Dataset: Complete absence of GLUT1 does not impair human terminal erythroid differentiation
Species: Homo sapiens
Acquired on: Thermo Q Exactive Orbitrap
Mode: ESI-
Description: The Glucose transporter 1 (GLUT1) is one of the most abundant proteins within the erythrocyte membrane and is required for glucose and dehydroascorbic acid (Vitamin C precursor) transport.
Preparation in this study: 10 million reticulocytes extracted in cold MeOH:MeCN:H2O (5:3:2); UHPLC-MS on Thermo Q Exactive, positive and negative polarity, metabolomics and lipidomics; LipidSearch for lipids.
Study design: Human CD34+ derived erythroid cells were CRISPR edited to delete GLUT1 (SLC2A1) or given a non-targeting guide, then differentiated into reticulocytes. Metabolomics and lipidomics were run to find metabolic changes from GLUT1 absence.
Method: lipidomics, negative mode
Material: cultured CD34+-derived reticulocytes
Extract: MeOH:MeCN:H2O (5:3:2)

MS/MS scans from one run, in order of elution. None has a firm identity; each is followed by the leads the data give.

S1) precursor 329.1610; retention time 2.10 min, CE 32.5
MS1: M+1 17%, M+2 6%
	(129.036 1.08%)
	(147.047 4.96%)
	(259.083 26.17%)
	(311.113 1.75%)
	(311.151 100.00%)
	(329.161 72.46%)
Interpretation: Candidate ion formulas, none certain: C17H21N4O3- (score 0.09, explains 77%). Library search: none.

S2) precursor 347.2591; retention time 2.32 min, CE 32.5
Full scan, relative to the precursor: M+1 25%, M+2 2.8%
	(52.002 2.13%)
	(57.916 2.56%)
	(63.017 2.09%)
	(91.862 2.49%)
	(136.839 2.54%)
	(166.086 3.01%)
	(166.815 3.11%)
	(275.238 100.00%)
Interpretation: Composition C22H35O3-; not identified further.

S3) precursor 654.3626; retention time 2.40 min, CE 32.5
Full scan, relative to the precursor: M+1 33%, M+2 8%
	(78.957 18.69%)
	(115.038 20.37%) C5H7O3-
	(152.995 52.44%) C3H6O5P-
	(205.078 14.93%)
	(283.264 100.00%) C18H35O2-
	(419.256 22.01%)
	(437.267 20.03%)
Interpretation: Tentatively the lipid PS 23:0 (C29H56NO10P, [M+HCOO]-).

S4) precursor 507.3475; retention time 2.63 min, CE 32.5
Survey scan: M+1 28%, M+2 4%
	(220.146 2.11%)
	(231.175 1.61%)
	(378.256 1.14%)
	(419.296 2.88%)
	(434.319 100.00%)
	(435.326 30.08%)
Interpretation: Ion formula probably C33H47O4-.

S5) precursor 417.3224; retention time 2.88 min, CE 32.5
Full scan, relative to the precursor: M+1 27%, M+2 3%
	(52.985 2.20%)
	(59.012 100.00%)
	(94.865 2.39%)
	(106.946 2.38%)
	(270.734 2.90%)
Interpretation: Candidate ion formulas, none certain: C24H41N4O2- (score 0.09, explains 61%). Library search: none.

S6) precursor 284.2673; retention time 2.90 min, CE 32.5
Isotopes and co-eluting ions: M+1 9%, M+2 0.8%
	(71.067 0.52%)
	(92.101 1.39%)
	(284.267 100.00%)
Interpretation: Ion formula probably C18H35O2-. The selected precursor is its M+1 isotope peak.

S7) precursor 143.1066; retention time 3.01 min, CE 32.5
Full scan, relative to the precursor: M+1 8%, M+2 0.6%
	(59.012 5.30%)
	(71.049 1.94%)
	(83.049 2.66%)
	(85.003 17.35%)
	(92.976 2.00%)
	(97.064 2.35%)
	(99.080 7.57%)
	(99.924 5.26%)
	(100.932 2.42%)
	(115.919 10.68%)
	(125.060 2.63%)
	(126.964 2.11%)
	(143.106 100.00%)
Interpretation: Neutral losses: C2H6O to 97.064. No confident formula. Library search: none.

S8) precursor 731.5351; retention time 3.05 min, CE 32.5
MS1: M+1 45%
	(78.957 100.00%)
	(168.042 69.73%) C4H11NO4P-
	(293.270 8.70%)
	(373.780 8.74%)
	(492.508 8.73%)
	(535.085 8.79%)
	(657.495 51.51%) C36H70N2O6P- loss of C3H6O2
Interpretation: Composition C39H76N2O8P-; not identified further.

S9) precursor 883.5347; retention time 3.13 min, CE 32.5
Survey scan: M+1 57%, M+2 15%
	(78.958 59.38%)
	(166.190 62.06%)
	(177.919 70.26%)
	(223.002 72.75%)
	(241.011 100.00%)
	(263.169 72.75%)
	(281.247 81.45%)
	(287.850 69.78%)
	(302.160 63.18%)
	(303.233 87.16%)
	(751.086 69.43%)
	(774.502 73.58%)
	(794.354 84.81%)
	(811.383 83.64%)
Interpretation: C47H80O13P-; most likely C47H81O13P as [M-H]-. No structure assigned. Some main peaks are unassigned, so the spectrum may be mixed.

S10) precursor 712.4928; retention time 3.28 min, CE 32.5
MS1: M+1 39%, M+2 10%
	(75.021 14.92%)
	(92.098 22.84%)
	(92.103 21.66%)
	(121.151 15.25%)
	(253.217 45.68%) C16H29O2-
	(255.233 48.75%)
	(277.217 87.94%)
	(279.233 100.00%)
	(306.143 17.42%)
	(507.228 16.02%)
	(625.037 18.71%)
Interpretation: Ion formula probably C39H71NO8P-. This scan alone may not settle the call.

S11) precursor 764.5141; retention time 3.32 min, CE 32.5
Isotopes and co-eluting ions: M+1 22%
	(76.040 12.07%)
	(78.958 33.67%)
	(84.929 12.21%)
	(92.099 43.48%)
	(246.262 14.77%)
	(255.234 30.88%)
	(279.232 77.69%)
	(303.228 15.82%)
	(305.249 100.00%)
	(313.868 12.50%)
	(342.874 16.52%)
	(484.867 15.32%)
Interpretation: Ion formula probably C43H73NO8P-. The selected precursor is its M+2 isotope peak.

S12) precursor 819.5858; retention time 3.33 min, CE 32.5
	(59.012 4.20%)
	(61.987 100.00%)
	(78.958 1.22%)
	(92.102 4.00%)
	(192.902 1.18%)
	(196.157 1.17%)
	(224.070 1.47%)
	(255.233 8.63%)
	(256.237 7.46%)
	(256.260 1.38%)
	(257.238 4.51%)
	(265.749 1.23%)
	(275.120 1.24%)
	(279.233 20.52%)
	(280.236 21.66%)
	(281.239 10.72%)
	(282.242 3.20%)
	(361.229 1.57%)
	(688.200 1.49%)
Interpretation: Ion formula probably C43H84N2O10P-. This ion alone may not settle the call. Some main peaks are unassigned, so the spectrum may be mixed. The spectrum may be mixed.

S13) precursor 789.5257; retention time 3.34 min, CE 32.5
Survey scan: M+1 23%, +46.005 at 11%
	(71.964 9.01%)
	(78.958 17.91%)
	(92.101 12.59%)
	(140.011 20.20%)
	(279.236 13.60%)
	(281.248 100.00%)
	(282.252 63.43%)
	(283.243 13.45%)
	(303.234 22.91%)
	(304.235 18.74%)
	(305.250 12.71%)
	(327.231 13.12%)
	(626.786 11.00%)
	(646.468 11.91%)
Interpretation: Composition C45H75NO8P-; not identified further. The selected precursor is its M+1 isotope peak.

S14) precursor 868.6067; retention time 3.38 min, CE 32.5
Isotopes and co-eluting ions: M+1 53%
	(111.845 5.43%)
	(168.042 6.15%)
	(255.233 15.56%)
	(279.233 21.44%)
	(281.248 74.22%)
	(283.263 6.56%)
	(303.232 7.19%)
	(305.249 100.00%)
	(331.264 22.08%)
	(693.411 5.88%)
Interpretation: Composition C48H87NO10P-; not identified further.

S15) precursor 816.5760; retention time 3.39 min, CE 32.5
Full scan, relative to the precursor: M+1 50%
	(59.012 11.29%)
	(78.957 3.26%)
	(87.102 1.96%)
	(92.103 3.57%)
	(168.043 2.93%)
	(255.232 37.92%) C16H31O2-
	(279.233 100.00%)
	(331.262 3.34%)
	(491.530 2.59%)
	(583.315 2.73%)
	(628.817 2.53%)
Interpretation: Ion formula probably C44H83NO10P-. Likely class: Glycerophospholipids.

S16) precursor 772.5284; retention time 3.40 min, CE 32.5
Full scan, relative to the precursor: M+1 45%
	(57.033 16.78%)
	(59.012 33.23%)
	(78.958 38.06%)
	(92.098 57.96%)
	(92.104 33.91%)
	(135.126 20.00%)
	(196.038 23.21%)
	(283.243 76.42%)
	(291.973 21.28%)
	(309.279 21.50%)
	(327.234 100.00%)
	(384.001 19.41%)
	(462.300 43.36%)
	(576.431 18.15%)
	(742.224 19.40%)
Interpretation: Composition C45H75NO7P-; not identified further.
